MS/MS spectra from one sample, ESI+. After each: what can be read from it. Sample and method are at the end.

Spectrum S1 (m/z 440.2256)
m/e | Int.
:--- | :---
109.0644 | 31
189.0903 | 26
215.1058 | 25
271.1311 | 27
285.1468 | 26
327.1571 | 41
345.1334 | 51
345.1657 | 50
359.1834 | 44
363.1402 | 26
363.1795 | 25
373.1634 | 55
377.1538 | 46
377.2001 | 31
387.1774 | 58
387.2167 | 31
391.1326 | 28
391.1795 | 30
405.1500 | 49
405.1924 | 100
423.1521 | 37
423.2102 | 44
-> By mass alone: 109.0644 C7H9O+. RT 411 s.

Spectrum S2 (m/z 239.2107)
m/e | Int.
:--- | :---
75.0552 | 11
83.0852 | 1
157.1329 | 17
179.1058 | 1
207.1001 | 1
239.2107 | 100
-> By mass alone: 157.1329 C8H17N2O+, 83.0852 C6H11+, 75.0552 C2H7N2O+. RT 413 s.

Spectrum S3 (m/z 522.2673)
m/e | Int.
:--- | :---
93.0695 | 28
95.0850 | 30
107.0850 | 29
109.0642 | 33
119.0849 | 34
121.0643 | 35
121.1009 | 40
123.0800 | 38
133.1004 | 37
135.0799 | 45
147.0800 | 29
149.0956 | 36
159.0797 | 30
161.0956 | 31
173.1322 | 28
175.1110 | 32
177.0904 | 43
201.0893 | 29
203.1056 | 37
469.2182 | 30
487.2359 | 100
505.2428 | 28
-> By mass alone: 173.1322 C13H17+, 149.0956 C10H13O+, 135.0799 C9H11O+, 133.1004 C10H13+, 123.0800 C8H11O+, 121.1009 C9H13+, 121.0643 C8H9O+, 119.0849 C9H11+, 109.0642 C7H9O+, 107.0850 C8H11+, 95.0850 C7H11+, 93.0695 C7H9+. RT 424 s.

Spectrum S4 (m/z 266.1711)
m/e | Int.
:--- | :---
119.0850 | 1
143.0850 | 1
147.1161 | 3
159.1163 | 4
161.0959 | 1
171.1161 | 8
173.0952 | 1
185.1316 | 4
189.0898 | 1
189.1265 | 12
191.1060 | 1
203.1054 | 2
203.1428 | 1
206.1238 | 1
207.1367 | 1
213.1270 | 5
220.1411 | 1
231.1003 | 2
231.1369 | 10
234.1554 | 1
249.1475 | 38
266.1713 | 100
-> No confident match or formula. RT 442 s.

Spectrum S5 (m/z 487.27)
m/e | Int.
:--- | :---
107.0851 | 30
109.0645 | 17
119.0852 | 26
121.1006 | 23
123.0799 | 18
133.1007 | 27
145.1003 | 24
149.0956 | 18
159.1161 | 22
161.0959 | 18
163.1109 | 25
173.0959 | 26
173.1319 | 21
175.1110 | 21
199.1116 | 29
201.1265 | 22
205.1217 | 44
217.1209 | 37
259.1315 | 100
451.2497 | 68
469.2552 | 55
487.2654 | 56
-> By mass alone: 173.1319 C13H17+, 163.1109 C11H15O+, 159.1161 C12H15+, 149.0956 C10H13O+, 145.1003 C11H13+, 133.1007 C10H13+, 123.0799 C8H11O+, 121.1006 C9H13+, 119.0852 C9H11+, 109.0645 C7H9O+, 107.0851 C8H11+. RT 448 s.

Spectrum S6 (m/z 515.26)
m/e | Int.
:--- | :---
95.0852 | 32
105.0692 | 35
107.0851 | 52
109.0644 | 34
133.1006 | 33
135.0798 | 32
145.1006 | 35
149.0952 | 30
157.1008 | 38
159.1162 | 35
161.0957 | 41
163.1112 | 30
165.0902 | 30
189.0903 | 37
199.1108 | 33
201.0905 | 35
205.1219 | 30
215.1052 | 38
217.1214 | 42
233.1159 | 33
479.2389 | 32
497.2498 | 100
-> By mass alone: 163.1112 C11H15O+, 159.1162 C12H15+, 157.1008 C12H13+, 145.1006 C11H13+, 135.0798 C9H11O+, 133.1006 C10H13+, 109.0644 C7H9O+, 107.0851 C8H11+, 105.0692 C8H9+, 95.0852 C7H11+. RT 449 s.

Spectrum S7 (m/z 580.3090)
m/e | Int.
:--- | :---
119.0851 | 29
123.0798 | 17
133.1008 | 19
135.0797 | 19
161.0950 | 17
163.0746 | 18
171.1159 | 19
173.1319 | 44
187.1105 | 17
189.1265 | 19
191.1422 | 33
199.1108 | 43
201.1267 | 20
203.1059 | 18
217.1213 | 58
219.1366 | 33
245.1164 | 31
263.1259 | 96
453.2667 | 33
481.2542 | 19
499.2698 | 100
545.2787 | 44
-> By mass alone: 173.1319 C13H17+, 171.1159 C13H15+, 135.0797 C9H11O+, 133.1008 C10H13+, 123.0798 C8H11O+, 119.0851 C9H11+. RT 452 s.

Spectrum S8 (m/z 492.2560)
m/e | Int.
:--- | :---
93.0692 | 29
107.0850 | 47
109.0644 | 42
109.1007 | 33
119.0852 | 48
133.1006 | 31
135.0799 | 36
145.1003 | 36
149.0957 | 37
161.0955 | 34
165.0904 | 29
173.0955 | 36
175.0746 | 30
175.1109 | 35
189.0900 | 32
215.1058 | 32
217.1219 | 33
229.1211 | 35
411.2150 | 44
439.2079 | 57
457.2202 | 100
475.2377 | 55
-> By mass alone: 149.0957 C10H13O+, 145.1003 C11H13+, 135.0799 C9H11O+, 133.1006 C10H13+, 119.0852 C9H11+, 109.1007 C8H13+, 109.0644 C7H9O+, 107.0850 C8H11+, 93.0692 C7H9+. RT 455 s.

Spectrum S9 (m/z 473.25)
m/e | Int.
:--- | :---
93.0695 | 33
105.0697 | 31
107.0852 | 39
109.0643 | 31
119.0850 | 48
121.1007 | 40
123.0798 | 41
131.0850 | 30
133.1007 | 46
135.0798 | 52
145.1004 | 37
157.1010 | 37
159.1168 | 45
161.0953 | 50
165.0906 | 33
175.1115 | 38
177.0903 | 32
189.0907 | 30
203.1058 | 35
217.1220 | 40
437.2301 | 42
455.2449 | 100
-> By mass alone: 159.1168 C12H15+, 157.1010 C12H13+, 145.1004 C11H13+, 135.0798 C9H11O+, 133.1007 C10H13+, 131.0850 C10H11+, 123.0798 C8H11O+, 121.1007 C9H13+, 119.0850 C9H11+, 109.0643 C7H9O+, 107.0852 C8H11+, 105.0697 C8H9+, 93.0695 C7H9+. RT 460 s.

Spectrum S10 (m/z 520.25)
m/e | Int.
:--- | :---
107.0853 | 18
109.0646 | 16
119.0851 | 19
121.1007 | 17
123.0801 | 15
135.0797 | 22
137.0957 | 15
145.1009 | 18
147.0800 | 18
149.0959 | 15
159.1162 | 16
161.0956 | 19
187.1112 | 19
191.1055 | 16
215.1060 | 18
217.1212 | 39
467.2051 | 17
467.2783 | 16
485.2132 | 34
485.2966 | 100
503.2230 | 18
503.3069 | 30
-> By mass alone: 159.1162 C12H15+, 149.0959 C10H13O+, 145.1009 C11H13+, 137.0957 C9H13O+, 135.0797 C9H11O+, 123.0801 C8H11O+, 121.1007 C9H13+, 119.0851 C9H11+, 109.0646 C7H9O+, 107.0853 C8H11+. RT 463 s.

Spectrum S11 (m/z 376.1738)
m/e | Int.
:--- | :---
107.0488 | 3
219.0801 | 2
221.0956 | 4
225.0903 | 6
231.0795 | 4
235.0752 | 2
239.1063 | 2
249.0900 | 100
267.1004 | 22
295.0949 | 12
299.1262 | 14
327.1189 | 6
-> Unassigned. RT 466 s.

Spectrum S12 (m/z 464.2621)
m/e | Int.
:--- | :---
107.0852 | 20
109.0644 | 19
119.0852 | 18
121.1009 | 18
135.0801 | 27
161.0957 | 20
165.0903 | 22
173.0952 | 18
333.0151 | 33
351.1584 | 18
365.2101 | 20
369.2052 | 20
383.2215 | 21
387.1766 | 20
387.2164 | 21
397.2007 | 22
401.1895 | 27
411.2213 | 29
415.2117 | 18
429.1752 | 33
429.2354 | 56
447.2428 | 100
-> By mass alone: 135.0801 C9H11O+, 121.1009 C9H13+, 119.0852 C9H11+, 109.0644 C7H9O+, 107.0852 C8H11+. RT 471 s.

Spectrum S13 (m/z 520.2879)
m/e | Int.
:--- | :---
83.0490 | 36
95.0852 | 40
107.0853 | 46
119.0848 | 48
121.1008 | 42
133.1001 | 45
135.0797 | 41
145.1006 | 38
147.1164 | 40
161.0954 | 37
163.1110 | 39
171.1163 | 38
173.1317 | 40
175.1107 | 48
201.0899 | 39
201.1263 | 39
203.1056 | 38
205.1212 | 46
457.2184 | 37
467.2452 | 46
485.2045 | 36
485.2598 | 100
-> By mass alone: 173.1317 C13H17+, 171.1163 C13H15+, 163.1110 C11H15O+, 147.1164 C11H15+, 145.1006 C11H13+, 135.0797 C9H11O+, 133.1001 C10H13+, 121.1008 C9H13+, 119.0848 C9H11+, 107.0853 C8H11+, 95.0852 C7H11+, 83.0490 C5H7O+. RT 475 s.

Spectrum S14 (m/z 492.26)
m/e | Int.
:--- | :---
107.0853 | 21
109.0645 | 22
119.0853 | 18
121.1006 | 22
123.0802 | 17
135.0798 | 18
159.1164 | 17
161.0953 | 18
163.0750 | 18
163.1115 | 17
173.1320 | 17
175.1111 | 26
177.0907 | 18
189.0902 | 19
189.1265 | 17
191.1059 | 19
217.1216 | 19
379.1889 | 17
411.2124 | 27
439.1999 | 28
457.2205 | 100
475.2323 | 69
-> By mass alone: 173.1320 C13H17+, 163.1115 C11H15O+, 159.1164 C12H15+, 135.0798 C9H11O+, 123.0802 C8H11O+, 121.1006 C9H13+, 119.0853 C9H11+, 109.0645 C7H9O+, 107.0853 C8H11+. RT 477 s.

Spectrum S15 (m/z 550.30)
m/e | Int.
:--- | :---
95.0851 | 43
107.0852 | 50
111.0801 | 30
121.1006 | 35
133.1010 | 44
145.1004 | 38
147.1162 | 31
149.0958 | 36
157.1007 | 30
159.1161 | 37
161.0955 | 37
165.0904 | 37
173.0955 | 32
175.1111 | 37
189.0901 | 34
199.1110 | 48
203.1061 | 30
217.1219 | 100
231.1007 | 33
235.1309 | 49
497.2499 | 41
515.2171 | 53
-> By mass alone: 159.1161 C12H15+, 157.1007 C12H13+, 149.0958 C10H13O+, 147.1162 C11H15+, 145.1004 C11H13+, 133.1010 C10H13+, 121.1006 C9H13+, 111.0801 C7H11O+, 107.0852 C8H11+, 95.0851 C7H11+. RT 478 s.

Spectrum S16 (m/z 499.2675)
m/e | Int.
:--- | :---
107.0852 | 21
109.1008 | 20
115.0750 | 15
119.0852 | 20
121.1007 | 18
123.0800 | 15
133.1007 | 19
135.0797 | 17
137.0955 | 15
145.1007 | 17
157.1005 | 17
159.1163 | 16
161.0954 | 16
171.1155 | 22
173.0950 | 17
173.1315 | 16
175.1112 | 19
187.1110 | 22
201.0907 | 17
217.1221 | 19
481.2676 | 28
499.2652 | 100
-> By mass alone: 173.1315 C13H17+, 171.1155 C13H15+, 159.1163 C12H15+, 157.1005 C12H13+, 145.1007 C11H13+, 137.0955 C9H13O+, 135.0797 C9H11O+, 133.1007 C10H13+, 123.0800 C8H11O+, 121.1007 C9H13+, 119.0852 C9H11+, 115.0750 C6H11O2+, 109.1008 C8H13+, 107.0852 C8H11+. RT 480 s.

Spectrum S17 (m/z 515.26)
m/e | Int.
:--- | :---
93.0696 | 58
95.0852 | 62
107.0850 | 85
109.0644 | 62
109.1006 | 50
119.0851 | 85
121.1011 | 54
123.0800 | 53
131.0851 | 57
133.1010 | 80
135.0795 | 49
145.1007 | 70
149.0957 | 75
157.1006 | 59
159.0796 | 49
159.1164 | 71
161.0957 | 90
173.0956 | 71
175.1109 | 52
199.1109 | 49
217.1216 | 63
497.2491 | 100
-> By mass alone: 159.1164 C12H15+, 157.1006 C12H13+, 149.0957 C10H13O+, 145.1007 C11H13+, 133.1010 C10H13+, 131.0851 C10H11+, 123.0800 C8H11O+, 121.1011 C9H13+, 119.0851 C9H11+, 109.1006 C8H13+, 109.0644 C7H9O+, 107.0850 C8H11+, 95.0852 C7H11+, 93.0696 C7H9+. RT 481 s.

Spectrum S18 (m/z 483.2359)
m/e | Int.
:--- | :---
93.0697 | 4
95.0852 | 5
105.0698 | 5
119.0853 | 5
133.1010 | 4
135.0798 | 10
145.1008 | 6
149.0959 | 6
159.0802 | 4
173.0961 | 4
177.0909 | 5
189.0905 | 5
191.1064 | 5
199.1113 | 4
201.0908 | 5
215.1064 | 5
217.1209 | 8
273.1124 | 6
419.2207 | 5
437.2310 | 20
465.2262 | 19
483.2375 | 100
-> By mass alone: 149.0959 C10H13O+, 145.1008 C11H13+, 135.0798 C9H11O+, 133.1010 C10H13+, 119.0853 C9H11+, 105.0698 C8H9+, 95.0852 C7H11+, 93.0697 C7H9+. RT 487 s.

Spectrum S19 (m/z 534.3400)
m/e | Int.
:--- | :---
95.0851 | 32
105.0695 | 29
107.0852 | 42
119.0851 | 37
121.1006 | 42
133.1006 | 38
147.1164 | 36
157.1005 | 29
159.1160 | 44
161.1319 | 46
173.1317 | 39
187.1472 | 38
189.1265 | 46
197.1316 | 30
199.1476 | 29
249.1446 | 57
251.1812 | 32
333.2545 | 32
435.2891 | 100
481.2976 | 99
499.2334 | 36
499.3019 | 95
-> By mass alone: 173.1317 C13H17+, 161.1319 C12H17+, 159.1160 C12H15+, 157.1005 C12H13+, 147.1164 C11H15+, 133.1006 C10H13+, 121.1006 C9H13+, 119.0851 C9H11+, 107.0852 C8H11+, 105.0695 C8H9+, 95.0851 C7H11+. RT 494 s.

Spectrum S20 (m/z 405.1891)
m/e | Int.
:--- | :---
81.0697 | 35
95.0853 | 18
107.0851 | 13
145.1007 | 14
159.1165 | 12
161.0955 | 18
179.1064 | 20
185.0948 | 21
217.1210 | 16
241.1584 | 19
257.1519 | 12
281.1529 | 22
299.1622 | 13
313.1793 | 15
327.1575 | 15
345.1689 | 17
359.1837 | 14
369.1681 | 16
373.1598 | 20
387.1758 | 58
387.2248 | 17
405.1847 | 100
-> By mass alone: 159.1165 C12H15+, 145.1007 C11H13+, 107.0851 C8H11+, 95.0853 C7H11+, 81.0697 C6H9+. RT 498 s.

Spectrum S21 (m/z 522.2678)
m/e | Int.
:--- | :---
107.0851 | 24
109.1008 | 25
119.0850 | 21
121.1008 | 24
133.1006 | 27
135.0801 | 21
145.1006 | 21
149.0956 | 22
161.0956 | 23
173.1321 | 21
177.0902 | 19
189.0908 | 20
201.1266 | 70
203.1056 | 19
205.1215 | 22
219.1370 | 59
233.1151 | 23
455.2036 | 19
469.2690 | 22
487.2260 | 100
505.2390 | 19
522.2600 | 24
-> By mass alone: 173.1321 C13H17+, 149.0956 C10H13O+, 145.1006 C11H13+, 135.0801 C9H11O+, 133.1006 C10H13+, 121.1008 C9H13+, 119.0850 C9H11+, 109.1008 C8H13+, 107.0851 C8H11+. RT 498 s.

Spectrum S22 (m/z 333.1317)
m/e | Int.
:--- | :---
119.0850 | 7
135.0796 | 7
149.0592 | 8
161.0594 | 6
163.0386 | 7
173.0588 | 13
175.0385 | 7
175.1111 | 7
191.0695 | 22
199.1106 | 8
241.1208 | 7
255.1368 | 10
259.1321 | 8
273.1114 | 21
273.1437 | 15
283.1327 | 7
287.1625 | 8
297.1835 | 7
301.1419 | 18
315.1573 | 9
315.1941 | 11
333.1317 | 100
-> By mass alone: 119.0850 C9H11+. RT 498 s.

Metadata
Source given for the study: environmental samples
Instrument: Q Exactive
Material: soil dissolved organic matter
Method: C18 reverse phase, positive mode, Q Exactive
Extract: solid phase extraction (PPL), methanol
Setting: Amazon rain-forest soil
Dataset: Soil DOM
Keywords: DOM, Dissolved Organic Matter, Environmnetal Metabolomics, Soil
